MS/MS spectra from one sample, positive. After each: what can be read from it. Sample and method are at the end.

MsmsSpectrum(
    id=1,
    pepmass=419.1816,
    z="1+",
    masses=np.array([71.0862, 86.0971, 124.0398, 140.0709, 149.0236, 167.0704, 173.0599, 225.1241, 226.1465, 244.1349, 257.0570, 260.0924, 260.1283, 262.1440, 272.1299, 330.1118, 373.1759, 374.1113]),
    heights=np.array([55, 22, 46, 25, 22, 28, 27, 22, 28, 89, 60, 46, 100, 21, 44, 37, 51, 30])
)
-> Low-mass fragments fit 149.0236 C8H5O3+, 140.0709 C7H10NO2+, 124.0398 C6H6NO2+, 86.0971 C5H12N+, 71.0862 C5H11+. RT = 653 s

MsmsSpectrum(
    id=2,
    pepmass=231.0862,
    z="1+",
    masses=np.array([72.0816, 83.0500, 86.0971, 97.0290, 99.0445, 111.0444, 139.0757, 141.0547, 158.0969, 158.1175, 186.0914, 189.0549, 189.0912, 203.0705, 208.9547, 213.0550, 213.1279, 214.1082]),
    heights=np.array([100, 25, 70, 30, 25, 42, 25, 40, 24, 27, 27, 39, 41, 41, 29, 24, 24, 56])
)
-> Neutral losses: C5H8O4 to 99.0445. Low-mass fragments fit 111.0444 C6H7O2+, 99.0445 C5H7O2+, 97.0290 C5H5O2+, 83.0500 C5H7O+, 72.0816 C4H10N+. RT = 654 s

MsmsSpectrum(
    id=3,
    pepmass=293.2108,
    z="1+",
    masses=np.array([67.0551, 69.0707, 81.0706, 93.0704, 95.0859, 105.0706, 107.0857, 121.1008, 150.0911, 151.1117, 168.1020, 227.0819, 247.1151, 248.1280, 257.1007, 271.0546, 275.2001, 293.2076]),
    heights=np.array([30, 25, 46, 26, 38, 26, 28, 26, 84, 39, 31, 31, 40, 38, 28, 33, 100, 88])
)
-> Low-mass fragments fit 107.0857 C8H11+, 105.0706 C8H9+, 95.0859 C7H11+, 93.0704 C7H9+, 81.0706 C6H9+, 69.0707 C5H9+. RT = 653 s

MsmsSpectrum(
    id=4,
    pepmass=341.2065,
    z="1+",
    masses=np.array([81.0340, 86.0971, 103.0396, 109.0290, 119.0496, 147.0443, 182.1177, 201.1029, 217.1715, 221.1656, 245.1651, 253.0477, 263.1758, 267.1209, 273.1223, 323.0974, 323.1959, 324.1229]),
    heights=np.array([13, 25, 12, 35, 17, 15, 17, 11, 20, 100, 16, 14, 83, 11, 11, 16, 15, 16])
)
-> Best ion formula, uncertain: C17H29N2O5+. RT = 653 s.
Peak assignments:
263.1758: C15H23N2O2+
245.1651: C15H21N2O+
221.1656: C13H21N2O+
217.1715: C14H21N2+
182.1177: C10H16NO2+
147.0443: C9H7O2+
119.0496: C8H7O+
109.0290: C6H5O2+
103.0396: C4H7O3+
86.0971: C5H12N+
81.0340: C5H5O+

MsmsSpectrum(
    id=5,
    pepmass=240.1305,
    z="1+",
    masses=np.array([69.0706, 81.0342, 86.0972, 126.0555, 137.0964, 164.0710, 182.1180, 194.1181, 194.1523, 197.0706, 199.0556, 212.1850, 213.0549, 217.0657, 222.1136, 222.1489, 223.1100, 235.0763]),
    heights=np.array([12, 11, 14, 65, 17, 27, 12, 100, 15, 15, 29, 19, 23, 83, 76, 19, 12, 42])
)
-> Unknown. RT = 655 s

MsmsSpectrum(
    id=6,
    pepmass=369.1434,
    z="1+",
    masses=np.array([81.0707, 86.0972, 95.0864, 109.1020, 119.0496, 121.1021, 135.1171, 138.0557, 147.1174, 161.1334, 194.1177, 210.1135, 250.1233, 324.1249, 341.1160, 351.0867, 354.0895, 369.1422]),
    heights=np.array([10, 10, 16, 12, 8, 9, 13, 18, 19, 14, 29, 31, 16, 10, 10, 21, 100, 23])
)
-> Low-mass fragments fit 161.1334 C12H17+, 147.1174 C11H15+, 138.0557 C7H8NO2+, 135.1171 C10H15+, 121.1021 C9H13+, 109.1020 C8H13+, 95.0864 C7H11+, 86.0972 C5H12N+, 81.0707 C6H9+. RT = 657 s

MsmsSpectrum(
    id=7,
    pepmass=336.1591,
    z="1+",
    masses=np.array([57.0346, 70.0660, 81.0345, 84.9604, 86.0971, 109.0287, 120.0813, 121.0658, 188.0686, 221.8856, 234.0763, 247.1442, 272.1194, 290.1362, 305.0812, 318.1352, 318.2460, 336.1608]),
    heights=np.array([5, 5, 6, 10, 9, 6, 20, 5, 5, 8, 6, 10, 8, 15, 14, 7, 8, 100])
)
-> Low-mass fragments fit 121.0658 C8H9O+, 120.0813 C8H10N+, 109.0287 C6H5O2+, 86.0971 C5H12N+, 70.0660 C4H8N+. RT = 654 s

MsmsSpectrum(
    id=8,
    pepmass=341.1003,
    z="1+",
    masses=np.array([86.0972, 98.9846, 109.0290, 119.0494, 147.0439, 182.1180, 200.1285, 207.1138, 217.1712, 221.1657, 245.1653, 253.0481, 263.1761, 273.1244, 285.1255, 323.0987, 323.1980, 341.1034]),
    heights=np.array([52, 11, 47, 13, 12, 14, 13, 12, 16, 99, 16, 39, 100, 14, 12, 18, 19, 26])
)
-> Low-mass fragments fit 109.0290 C6H5O2+, 86.0972 C5H12N+. RT = 656 s

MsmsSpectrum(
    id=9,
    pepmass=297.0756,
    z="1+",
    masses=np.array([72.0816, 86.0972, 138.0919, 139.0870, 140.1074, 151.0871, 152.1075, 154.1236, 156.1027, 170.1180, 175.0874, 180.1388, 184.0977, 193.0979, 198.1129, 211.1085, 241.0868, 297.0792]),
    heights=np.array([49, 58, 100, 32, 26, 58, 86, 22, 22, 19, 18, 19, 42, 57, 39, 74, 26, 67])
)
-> Low-mass fragments fit 156.1027 C8H14NO2+, 152.1075 C9H14NO+, 151.0871 C8H11N2O+, 140.1074 C8H14NO+, 139.0870 C7H11N2O+, 138.0919 C8H12NO+, 86.0972 C5H12N+, 72.0816 C4H10N+. RT = 656 s

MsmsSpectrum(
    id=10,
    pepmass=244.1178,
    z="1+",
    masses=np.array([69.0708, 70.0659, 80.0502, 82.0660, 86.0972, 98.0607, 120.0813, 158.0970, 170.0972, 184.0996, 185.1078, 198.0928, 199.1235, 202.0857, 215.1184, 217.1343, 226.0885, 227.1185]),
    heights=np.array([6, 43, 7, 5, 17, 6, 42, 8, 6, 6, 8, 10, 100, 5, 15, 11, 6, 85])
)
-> Low-mass fragments fit 170.0972 C12H12N+, 158.0970 C11H12N+, 120.0813 C8H10N+, 98.0607 C5H8NO+, 86.0972 C5H12N+, 80.0502 C5H6N+, 70.0659 C4H8N+. RT = 656 s

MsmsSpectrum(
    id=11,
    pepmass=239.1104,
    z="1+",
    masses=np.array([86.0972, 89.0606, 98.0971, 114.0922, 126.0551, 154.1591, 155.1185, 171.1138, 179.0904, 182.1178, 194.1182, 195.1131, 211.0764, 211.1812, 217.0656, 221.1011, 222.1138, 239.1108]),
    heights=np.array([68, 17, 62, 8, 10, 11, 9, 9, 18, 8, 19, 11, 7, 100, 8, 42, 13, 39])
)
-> Neutral losses: H2O to 221.1011, C2H4O2 to 179.0904. Low-mass fragments fit 126.0551 C6H8NO2+, 114.0922 C6H12NO+, 89.0606 C4H9O2+, 86.0972 C5H12N+. RT = 653 s

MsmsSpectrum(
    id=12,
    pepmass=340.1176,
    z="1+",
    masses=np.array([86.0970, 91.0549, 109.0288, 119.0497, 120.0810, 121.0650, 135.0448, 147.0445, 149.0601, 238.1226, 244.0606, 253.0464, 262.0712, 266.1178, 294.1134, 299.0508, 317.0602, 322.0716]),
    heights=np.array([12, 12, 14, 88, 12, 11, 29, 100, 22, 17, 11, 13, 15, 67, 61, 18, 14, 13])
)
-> C19H18NO5+; most likely C19H17NO5 as [M+H]+. No structure assigned. RT = 656 s.
Peak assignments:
294.1134: C18H16NO3+
262.0712: C13H12NO5+
244.0606: C13H10NO4+
149.0601: C9H9O2+
147.0445: C9H7O2+
135.0448: C8H7O2+
121.0650: C8H9O+
120.0810: C8H10N+
119.0497: C8H7O+
109.0288: C6H5O2+
91.0549: C7H7+

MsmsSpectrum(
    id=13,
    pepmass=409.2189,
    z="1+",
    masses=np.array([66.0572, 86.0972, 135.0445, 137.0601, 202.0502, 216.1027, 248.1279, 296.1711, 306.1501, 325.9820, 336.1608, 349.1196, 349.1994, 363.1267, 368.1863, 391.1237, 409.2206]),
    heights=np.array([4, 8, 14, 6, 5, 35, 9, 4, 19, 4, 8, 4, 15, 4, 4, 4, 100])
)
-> Neutral losses: C2H4O2 to 349.1994. Low-mass fragments fit 86.0972 C5H12N+. RT = 656 s

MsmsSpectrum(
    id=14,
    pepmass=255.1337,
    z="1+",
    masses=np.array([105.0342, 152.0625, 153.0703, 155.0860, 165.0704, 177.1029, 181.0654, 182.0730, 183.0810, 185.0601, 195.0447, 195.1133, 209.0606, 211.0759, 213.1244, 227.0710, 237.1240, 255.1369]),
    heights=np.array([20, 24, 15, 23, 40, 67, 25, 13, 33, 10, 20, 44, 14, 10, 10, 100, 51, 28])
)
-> C12H19N2O4+; most likely C12H18N2O4 as [M+H]+. No structure assigned. Much of the strong signal is not assigned to this ion. RT = 655 s

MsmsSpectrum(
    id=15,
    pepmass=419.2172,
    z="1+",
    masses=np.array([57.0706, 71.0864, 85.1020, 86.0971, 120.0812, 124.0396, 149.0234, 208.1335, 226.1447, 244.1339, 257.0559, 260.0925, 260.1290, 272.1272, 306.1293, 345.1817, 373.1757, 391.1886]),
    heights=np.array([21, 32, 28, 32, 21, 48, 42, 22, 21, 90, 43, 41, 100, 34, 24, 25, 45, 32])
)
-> Tentative formulas, best first: C22H31N2O6+ (79% of fragment height). Neutral losses: C2H4 to 391.1886. Low-mass fragments fit 124.0396 C6H6NO2+, 120.0812 C8H10N+, 86.0971 C5H12N+, 85.1020 C6H13+, 71.0864 C5H11+, 57.0706 C4H9+. RT = 654 s

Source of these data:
Source given for the study: cereal vinegar sediment (food)
Acquired on: Q Exactive HF-X
Method: positive mode, HSS T3, Q Exactive HF-X
Extract: 80% methanol
Material: cereal vinegar sediment
Dataset: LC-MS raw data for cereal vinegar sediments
